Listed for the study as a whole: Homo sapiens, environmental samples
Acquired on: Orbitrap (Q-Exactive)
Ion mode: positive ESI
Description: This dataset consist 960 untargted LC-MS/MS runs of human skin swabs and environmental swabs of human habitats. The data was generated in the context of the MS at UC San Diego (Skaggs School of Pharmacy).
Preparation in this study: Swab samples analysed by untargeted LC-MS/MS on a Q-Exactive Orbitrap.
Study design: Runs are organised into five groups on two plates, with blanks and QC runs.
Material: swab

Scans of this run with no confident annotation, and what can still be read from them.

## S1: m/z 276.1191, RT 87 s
84.045(0.023);85.040(0.136);95.050(0.018);111.082(0.044);120.063(0.018);130.051(0.048);132.102(0.662) = C6H14NO2+;133.106(0.024);174.103(0.091);276.120(1.000) = precursor
What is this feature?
Ion C13H19NNaO4+, likely [M+Na]+ of C13H19NO4; structure open. This ion alone may not settle the call.

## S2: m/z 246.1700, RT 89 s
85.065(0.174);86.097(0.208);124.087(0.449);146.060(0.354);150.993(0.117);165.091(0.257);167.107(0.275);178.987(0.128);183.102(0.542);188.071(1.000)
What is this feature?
The ion is C12H24NO4+. A better scan would help confirm this.

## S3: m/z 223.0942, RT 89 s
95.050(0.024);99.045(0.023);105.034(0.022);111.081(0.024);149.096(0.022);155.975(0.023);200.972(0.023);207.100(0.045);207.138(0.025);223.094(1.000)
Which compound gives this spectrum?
Tentative composition C10H16NaO4+.

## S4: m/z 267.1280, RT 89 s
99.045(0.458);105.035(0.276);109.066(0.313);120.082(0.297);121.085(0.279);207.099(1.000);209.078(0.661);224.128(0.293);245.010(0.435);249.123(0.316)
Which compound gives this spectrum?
By mass alone: 120.082 C8H10N+, 109.066 C7H9O+.

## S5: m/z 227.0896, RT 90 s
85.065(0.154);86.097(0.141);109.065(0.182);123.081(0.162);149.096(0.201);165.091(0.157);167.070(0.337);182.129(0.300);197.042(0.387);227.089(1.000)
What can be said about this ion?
By mass alone: 85.065 C5H9O+.

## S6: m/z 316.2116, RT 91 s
84.081(0.049) = C5H10N+;85.065(0.055) = C5H9O+;86.097(0.061) = C5H12N+;123.117(0.095) = C9H15+;139.039(0.076) = C7H7O3+;159.065(0.170) = C7H11O4+;176.092(0.197) = C7H14NO4+;216.123(0.794) = C10H18NO4+;217.126(0.124);316.211(1.000) = precursor
Identity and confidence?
[M+H]+ of C16H29NO5; best candidate, uncertain: COC(=O)CCC(=O)OCCN1C(C)(C)CC(O)CC1(C)C.
Candidates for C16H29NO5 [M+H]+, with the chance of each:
  COC(=O)CCC(=O)OCCN1C(C)(C)CC(O)CC1(C)C: 62%
  C=C(CC(=O)OC)OOCCN1C(C)(C)CC(O)CC1(C)C: 6%
  COC(=O)CCC(=O)OCCN1C(C)(C)CCC(O)C1(C)C: 3%
  none of these: 29%

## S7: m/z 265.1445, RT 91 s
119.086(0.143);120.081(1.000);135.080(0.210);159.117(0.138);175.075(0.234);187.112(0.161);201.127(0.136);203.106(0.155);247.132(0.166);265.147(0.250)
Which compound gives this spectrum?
By mass alone: 159.117 C12H15+, 120.081 C8H10N+, 119.086 C9H11+.

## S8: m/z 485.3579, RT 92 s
81.070(0.025);84.081(0.058) = C5H10N+ tetrahydropyridinium (piperidine type);102.092(1.000) = C5H12NO+;103.095(0.069);123.117(0.088) = C9H15+;128.107(0.051) = C7H14NO+;140.068(0.044);184.169(0.055) = C11H22NO+;302.196(0.130) = C15H28NO5+;485.358(0.778) = precursor
Best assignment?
Likely CC1(C)CC(OC(=O)CCC(=O)OC2CC(C)(C)N(CCO)C(C)(C)C2)CC(C)(C)N1CCO (C26H48N2O6, [M+H]+).
Candidates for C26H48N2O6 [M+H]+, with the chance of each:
  CC1(C)CC(OC(=O)CCC(=O)OC2CC(C)(C)N(CCO)C(C)(C)C2)CC(C)(C)N1CCO: 72%
  CCON1C(C)(C)CC(OC(=O)CCC(=O)OC2CC(C)(C)N(OCC)C(C)(C)C2)CC1(C)C: 4%
  none of these: 24%
